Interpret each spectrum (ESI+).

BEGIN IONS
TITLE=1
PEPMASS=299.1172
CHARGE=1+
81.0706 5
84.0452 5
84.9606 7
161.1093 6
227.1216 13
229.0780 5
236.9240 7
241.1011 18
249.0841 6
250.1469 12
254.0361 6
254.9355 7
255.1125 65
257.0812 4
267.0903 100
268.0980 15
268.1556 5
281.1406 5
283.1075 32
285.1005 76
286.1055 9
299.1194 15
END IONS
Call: Likely metal adduct ion. Estimated probability 0.55. It comes off at 184 s.

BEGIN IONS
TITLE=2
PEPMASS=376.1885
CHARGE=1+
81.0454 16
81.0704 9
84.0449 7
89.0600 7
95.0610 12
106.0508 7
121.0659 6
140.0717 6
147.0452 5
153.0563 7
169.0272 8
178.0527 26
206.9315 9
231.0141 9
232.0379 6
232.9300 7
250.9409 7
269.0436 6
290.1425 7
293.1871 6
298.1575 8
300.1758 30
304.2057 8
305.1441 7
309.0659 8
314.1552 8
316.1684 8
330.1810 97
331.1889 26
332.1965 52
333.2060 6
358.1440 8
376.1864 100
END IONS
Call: Low-mass fragments fit 121.0659 C8H9O+, 106.0508 C3H8NO3+, 95.0610 C5H7N2+, 89.0600 C4H9O2+, 84.0449 C4H6NO+, 81.0704 C6H9+, 81.0454 C4H5N2+. Formula: undetermined. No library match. It comes off at 180 s.

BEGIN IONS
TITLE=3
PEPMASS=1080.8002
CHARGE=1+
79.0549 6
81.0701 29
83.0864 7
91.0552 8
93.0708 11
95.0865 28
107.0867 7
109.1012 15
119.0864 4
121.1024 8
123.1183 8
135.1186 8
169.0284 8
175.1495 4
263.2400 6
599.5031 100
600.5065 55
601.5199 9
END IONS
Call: Low-mass fragments fit 109.1012 C8H13+, 95.0865 C7H11+, 93.0708 C7H9+, 91.0552 C7H7+, 83.0864 C6H11+, 81.0701 C6H9+, 79.0549 C6H7+. Formula: undetermined. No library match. It comes off at 418 s.

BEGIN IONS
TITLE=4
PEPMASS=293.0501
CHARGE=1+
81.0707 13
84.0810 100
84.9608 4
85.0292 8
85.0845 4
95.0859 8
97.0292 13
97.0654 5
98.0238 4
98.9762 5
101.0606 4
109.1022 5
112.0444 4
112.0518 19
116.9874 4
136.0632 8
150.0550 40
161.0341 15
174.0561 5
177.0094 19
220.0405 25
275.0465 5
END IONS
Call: Low-mass fragments fit 97.0654 C6H9O+, 97.0292 C5H5O2+, 85.0292 C4H5O2+, 84.0810 C5H10N+, 81.0707 C6H9+. Commonly read as 84.0810 (lysine or pipecolate immonium), though other structures fit. Formula: undetermined. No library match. It comes off at 35 s.

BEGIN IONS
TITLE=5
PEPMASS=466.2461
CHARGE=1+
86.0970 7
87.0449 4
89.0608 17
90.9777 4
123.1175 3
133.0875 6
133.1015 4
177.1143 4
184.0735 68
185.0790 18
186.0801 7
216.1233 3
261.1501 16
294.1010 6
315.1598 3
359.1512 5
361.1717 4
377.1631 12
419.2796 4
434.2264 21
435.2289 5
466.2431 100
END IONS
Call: Low-mass fragments fit 133.1015 C10H13+, 89.0608 C4H9O2+, 87.0449 C4H7O2+, 86.0970 C5H12N+. Commonly read as 89.0608 (polyethylene glycol unit), though other structures fit. Formula: undetermined. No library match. It comes off at 189 s.

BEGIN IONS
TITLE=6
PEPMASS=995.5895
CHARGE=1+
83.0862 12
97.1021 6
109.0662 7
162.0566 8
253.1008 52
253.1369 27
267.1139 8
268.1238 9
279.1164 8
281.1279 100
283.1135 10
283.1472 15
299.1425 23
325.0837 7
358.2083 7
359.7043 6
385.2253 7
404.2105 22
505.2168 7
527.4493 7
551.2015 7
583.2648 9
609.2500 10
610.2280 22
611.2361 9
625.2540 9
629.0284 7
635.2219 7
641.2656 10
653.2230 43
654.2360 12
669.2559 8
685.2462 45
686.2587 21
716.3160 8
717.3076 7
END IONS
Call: Low-mass fragments fit 97.1021 C7H13+, 83.0862 C6H11+. Formula: undetermined. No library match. It comes off at 383 s.

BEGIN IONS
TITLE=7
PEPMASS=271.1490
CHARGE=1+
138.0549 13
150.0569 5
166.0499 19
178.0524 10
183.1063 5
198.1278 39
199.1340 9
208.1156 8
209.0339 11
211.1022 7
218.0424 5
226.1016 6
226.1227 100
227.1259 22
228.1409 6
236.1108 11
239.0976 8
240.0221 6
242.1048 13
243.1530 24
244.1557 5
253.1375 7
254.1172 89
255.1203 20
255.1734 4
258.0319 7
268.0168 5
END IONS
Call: Neutral losses: CO to 243.1530, H2O + NH3 to 236.1108. Formula: undetermined. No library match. It comes off at 124 s.

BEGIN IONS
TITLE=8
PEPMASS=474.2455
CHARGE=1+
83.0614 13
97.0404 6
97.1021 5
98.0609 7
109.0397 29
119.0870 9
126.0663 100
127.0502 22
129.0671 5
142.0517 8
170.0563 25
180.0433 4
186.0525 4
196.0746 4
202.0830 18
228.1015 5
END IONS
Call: Low-mass fragments fit 109.0397 C5H5N2O+, 98.0609 C5H8NO+, 97.0404 C4H5N2O+, 83.0614 C4H7N2+. Formula candidates: C21H36N3O9+ (score 0.11, explains 86%). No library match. It comes off at 238 s.

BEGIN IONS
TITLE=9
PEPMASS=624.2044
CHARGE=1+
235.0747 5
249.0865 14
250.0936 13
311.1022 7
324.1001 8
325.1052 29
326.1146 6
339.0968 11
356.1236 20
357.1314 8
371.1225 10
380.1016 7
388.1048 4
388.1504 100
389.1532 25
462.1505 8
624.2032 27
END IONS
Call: Formula candidates: C27H34N3O14+ (score 0.12, explains 100%). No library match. It comes off at 117 s.

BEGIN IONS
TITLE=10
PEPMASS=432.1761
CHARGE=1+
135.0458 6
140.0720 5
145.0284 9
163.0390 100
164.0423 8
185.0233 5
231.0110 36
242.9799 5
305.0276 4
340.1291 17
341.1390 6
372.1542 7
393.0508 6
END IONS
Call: Ion formula probably C21H26N3O7+. Estimated probability 0.61. It comes off at 97 s.
Fragment ions: 372.1542 C19H22N3O5+; 341.1390 C20H21O5+; 340.1291 C18H18N3O4+; 231.0110 C6H5N3O7+•; 163.0390 C9H7O3+; 145.0284 C9H5O2+

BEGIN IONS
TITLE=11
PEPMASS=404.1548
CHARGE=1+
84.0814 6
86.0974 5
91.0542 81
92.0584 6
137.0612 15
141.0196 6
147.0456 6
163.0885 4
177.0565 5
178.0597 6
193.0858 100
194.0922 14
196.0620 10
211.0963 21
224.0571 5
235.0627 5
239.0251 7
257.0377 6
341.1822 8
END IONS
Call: Ion C17H26NO10+, likely [M+NH4]+ of C17H22O10; structure open. Class: Organooxygen compounds. A better scan would help confirm this. Estimated probability 0.92. It comes off at 135 s.
Fragment ions: 211.0963 C11H15O4+; 193.0858 C11H13O3+; 91.0542 C7H7+

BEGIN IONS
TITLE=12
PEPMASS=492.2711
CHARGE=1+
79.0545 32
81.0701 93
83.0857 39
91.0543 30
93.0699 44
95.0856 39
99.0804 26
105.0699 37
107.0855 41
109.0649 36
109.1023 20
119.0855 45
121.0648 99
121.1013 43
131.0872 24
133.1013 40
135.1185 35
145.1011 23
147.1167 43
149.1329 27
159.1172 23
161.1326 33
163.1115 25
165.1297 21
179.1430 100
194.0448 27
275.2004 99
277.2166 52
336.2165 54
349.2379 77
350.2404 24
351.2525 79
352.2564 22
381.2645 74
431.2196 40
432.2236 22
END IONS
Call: Tentatively the lipid LPE 18:3;O (C23H42NO8P, [M+H]+). A better scan would help confirm this. Estimated probability 0.52. It comes off at 261 s.
Fragment ions: 431.2196 C21H36O7P+; 381.2645 C22H37O5+; 351.2525 C21H35O4+; 349.2379 C21H33O4+; 336.2165 C19H30NO4+; 277.2166 C18H29O2+; 275.2004 C18H27O2+; 194.0448 C9H8NO4+; 179.1430 C12H19O+; 163.1115 C11H15O+; 161.1326 C12H17+; 159.1172 C12H15+; 149.1329 C11H17+; 147.1167 C11H15+; 145.1011 C11H13+; 133.1013 C10H13+; 121.1013 C9H13+; 121.0648 C8H9O+; 119.0855 C9H11+; 109.1023 C8H13+; 109.0649 C7H9O+; 107.0855 C8H11+; 105.0699 C8H9+; 99.0804 C6H11O+; 95.0856 C7H11+; 93.0699 C7H9+; 91.0543 C7H7+; 83.0857 C6H11+; 81.0701 C6H9+; 79.0545 C6H7+

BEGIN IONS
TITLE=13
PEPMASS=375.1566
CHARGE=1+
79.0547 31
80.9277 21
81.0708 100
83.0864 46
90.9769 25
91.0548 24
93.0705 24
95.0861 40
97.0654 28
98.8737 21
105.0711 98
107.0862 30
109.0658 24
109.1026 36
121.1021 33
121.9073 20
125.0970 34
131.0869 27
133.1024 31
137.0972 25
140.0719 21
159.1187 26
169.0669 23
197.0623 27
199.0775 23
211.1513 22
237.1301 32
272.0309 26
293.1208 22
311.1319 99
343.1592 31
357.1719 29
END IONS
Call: Low-mass fragments fit 125.0970 C8H13O+, 121.1021 C9H13+, 109.0658 C7H9O+, 107.0862 C8H11+, 97.0654 C6H9O+, 95.0861 C7H11+, 93.0705 C7H9+, 91.0548 C7H7+, 83.0864 C6H11+, 81.0708 C6H9+, 79.0547 C6H7+. Commonly read as 91.0548 (benzyl or tropylium), though other structures fit. Formula: undetermined. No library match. It comes off at 267 s.

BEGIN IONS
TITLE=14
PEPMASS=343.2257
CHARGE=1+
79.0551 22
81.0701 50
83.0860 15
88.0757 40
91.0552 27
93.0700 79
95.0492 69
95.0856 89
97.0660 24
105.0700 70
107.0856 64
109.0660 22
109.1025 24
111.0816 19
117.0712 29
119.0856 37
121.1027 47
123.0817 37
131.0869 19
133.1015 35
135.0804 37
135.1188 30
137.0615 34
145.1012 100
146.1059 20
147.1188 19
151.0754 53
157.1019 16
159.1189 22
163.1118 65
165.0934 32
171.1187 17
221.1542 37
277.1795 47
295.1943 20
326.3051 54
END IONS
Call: Low-mass fragments fit 157.1019 C12H13+, 145.1012 C11H13+, 133.1015 C10H13+, 119.0856 C9H11+, 107.0856 C8H11+, 105.0700 C8H9+, 95.0856 C7H11+, 93.0700 C7H9+, 91.0552 C7H7+, 88.0757 C4H10NO+, 83.0860 C6H11+, 81.0701 C6H9+, 79.0551 C6H7+. Commonly read as 91.0552 (benzyl or tropylium), though other structures fit. Formula: undetermined. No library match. It comes off at 298 s.

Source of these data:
Sample origin: Zea mays with Bacillus subtilis
Instrument: Q-Exactive
Preparation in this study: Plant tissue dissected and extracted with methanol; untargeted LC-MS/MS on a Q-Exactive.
Material: corn plant tissue
Extract: methanol
Treatment: Bacillus subtilis inoculation
Data set: Corn-Bacillus Interaction V
Keywords: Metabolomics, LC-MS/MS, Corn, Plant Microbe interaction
